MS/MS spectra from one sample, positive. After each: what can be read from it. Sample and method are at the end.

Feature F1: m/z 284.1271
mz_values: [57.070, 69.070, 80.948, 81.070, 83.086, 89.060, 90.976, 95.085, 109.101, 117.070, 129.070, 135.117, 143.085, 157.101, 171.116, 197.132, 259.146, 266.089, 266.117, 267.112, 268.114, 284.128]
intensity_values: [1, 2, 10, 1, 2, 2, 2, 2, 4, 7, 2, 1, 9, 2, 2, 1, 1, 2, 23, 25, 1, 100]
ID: Ion formula probably C17H18NO3+. This spectrum alone may not be enough to confirm it. (p = 0.57). Elutes at 305 s.
Assigned peaks: m/z 57.070 C4H9+; m/z 69.070 C5H9+; m/z 81.070 C6H9+; m/z 83.086 C6H11+; m/z 95.085 C7H11+; m/z 109.101 C8H13+; m/z 117.070 C9H9+; m/z 129.070 C10H9+; m/z 143.085 C11H11+; m/z 157.101 C12H13+; m/z 171.116 C13H15+; m/z 197.132 C15H17+ loss of C2HNO3; m/z 266.117 C17H16NO2+ loss of H2O; m/z 284.128 precursor

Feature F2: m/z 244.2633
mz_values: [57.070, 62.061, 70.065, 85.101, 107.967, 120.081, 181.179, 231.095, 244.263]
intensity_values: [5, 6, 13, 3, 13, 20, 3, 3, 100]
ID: Ion formula probably C15H34NO+. Elutes at 305 s.

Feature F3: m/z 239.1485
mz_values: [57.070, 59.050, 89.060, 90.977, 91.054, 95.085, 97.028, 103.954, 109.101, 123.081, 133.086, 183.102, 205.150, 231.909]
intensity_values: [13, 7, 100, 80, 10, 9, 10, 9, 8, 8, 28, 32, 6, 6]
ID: Tentatively pentaethylene glycol, OCCOCCOCCOCCOCCO (C10H22O6, [M+H]+). (p = 0.57). Elutes at 306 s.
Chance of each structure for C10H22O6 [M+H]+: pentaethylene glycol, OCCOCCOCCOCCOCCO, p=0.57; other, p=0.43
Assigned peaks: m/z 57.070 C4H9+; m/z 59.050 C3H7O+; m/z 89.060 C4H9O2+; m/z 91.054 C7H7+; m/z 95.085 C7H11+; m/z 97.028 C5H5O2+; m/z 109.101 C8H13+; m/z 123.081 C8H11O+; m/z 133.086 C6H13O3+

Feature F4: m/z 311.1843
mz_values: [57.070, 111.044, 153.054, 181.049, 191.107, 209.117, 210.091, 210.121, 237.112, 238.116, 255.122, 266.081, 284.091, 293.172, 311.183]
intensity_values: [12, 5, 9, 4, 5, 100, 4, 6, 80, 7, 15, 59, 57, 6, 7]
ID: Ion C17H27O5+, likely [M+H]+ of C17H26O5; structure open. A better scan would help confirm this. (p = 0.76). Elutes at 308 s.
Assigned peaks: m/z 57.070 C4H9+; m/z 111.044 C6H7O2+; m/z 153.054 C8H9O3+; m/z 181.049 C9H9O4+; m/z 191.107 C12H15O2+; m/z 209.117 C12H17O3+; m/z 237.112 C13H17O4+ loss of C4H10O; m/z 255.122 C13H19O5+ loss of C4H8; m/z 311.183 precursor

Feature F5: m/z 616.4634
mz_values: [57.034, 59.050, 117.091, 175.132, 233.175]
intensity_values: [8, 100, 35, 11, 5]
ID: Likely PPG (10), CC(O)COC(C)COC(C)COC(C)COC(C)COC(C)COC(C)COC(C)COC(C)COC(C)CO (C30H62O11, [M+NH4]+). (p = 0.81). Elutes at 311 s.
Chance of each structure for C30H62O11 [M+NH4]+: PPG (10), CC(O)COC(C)COC(C)COC(C)COC(C)COC(C)COC(C)COC(C)COC(C)COC(C)CO, p=0.81; CC(O)COC(C)COC(C)COC(C)COC(C)COCC(C)OCC(C)OCC(C)OCC(C)OCC(C)O, p=0.06; other, p=0.13
Assigned peaks: m/z 57.034 C3H5O+; m/z 59.050 C3H7O+; m/z 117.091 C6H13O2+; m/z 175.132 C9H19O3+; m/z 233.175 C12H25O4+

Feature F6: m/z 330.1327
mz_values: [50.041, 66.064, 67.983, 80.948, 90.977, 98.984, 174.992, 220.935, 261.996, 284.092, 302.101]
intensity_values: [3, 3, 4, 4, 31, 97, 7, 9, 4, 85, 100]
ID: Ion C18H20NO5+, likely [M+H]+ of C18H19NO5; structure open. A better scan would help confirm this. (p = 0.89). Elutes at 315 s.
Assigned peaks: m/z 284.092 C16H14NO4+ loss of C2H6O; m/z 302.101 C16H16NO5+ loss of C2H4

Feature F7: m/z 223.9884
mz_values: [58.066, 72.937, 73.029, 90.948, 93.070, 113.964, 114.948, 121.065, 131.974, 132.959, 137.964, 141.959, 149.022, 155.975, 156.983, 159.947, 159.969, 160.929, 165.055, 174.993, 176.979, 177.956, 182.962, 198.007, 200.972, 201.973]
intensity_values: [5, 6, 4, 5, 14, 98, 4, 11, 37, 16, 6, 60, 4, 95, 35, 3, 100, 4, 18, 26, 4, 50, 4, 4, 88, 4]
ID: Likely inorganic or metal-containing ion. (p = 0.80). Elutes at 316 s.

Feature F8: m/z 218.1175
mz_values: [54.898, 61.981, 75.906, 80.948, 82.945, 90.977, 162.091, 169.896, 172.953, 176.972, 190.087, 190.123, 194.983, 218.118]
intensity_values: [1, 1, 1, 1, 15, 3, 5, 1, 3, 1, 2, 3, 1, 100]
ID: Ion formula probably C13H16NO2+. This spectrum alone may not be enough to confirm it. Elutes at 317 s.

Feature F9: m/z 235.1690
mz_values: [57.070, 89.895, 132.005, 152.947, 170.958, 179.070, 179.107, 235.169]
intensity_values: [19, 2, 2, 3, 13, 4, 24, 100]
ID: Tentatively 3,5-Ditert-butyl-4-hydroxybenzaldehyde, CC(C)(C)c1cc(C=O)cc(C(C)(C)C)c1O (C15H22O2, [M+H]+). A better scan would help confirm this. (p = 0.61). Elutes at 317 s.
Chance of each structure for C15H22O2 [M+H]+: 3,5-Ditert-butyl-4-hydroxybenzaldehyde, CC(C)(C)c1cc(C=O)cc(C(C)(C)C)c1O, p=0.61; 3,5-Di-tert-butylsalicylaldehyde, CC(C)(C)c1cc(C=O)c(O)c(C(C)(C)C)c1, p=0.13; other, p=0.26
Assigned peaks: m/z 57.070 C4H9+; m/z 179.107 C11H15O2+ loss of C4H8; m/z 235.169 precursor

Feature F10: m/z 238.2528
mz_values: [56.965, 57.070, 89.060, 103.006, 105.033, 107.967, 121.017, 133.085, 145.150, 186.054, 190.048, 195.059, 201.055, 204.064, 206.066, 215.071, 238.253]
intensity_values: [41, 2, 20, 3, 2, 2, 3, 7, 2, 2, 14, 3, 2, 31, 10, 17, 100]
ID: Ion formula probably C16H32N+. A better scan would help confirm this. Some main peaks are unassigned, so the spectrum may be mixed. Elutes at 318 s.

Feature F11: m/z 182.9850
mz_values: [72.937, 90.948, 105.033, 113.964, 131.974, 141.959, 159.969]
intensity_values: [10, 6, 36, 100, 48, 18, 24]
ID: Likely inorganic or metal-containing ion. (p = 0.80). Elutes at 318 s.

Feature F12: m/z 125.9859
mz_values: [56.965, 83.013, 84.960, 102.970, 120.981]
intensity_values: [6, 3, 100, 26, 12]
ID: Probably not a sample metabolite as such: calcium adduct ion, CaC3H4NO2+. (p = 0.65). Elutes at 319 s.

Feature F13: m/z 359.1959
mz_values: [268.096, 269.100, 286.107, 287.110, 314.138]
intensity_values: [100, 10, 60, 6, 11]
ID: Ion formula probably C20H27N2O4+. Some main peaks are unassigned, so the spectrum may be mixed. Elutes at 320 s.

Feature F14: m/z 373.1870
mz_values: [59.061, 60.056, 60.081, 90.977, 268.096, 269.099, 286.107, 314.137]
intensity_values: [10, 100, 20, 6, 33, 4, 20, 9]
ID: Tentative formulas, best first: C19H25N4O4+ (80% of fragment height). Top candidate: [M+H]+ of C19H24N4O4. Assuming C19H25N4O4+: fragments: 286.107 C16H16NO4+, 268.096 C16H14NO3+, 60.081 C3H10N+, 59.061 C2H7N2+. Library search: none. Elutes at 323 s.

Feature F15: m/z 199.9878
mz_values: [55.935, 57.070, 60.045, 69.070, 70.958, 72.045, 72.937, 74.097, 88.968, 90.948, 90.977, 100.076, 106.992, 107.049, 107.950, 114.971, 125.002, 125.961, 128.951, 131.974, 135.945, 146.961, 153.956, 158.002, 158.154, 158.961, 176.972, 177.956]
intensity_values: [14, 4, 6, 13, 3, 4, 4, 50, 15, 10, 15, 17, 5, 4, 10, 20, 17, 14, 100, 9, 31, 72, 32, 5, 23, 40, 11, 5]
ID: Probably not a sample metabolite as such: iron adduct ion, FeC5H8N2O3+. (p = 0.93). Elutes at 326 s.

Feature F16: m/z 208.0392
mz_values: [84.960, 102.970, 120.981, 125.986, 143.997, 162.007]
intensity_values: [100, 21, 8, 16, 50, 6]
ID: Probably not a sample metabolite as such: calcium adduct ion, CaC7H10N3O2+. (p = 0.80). Elutes at 327 s.

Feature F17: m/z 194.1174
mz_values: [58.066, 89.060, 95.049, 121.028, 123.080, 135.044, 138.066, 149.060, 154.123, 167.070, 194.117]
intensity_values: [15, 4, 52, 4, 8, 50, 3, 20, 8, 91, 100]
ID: Ion C11H16NO2+, likely [M+H]+ of C11H15NO2; structure open. (p = 0.74). Elutes at 329 s.
Assigned peaks: m/z 58.066 C3H8N+; m/z 95.049 C6H7O+ loss of C5H9NO; m/z 121.028 C7H5O2+ loss of C4H11N; m/z 123.080 C8H11O+ loss of C3H5NO; m/z 135.044 C8H7O2+ loss of C3H9N; m/z 149.060 C9H9O2+ loss of C2H7N; m/z 194.117 precursor

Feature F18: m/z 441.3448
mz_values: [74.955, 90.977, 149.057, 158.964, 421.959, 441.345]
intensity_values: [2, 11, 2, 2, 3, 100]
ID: Composition C26H46N2NaO2+; not identified further. Another ion of the same compound would help confirm this. Elutes at 330 s.

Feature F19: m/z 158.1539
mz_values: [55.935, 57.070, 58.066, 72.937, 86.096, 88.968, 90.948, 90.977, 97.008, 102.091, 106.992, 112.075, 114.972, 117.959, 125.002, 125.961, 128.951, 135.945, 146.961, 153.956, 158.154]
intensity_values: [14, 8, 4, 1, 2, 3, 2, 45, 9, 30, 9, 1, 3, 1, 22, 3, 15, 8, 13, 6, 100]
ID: Ion C9H20NO+, likely [M+H]+ of C9H19NO; structure open. Elutes at 331 s.

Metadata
Acquired on: Q Exactive
Sample: run type: standard; material: standard mix; method: C18 RP UHPLC positive, Q Exactive
Title: Neurogerm Core buffer-stored samples.
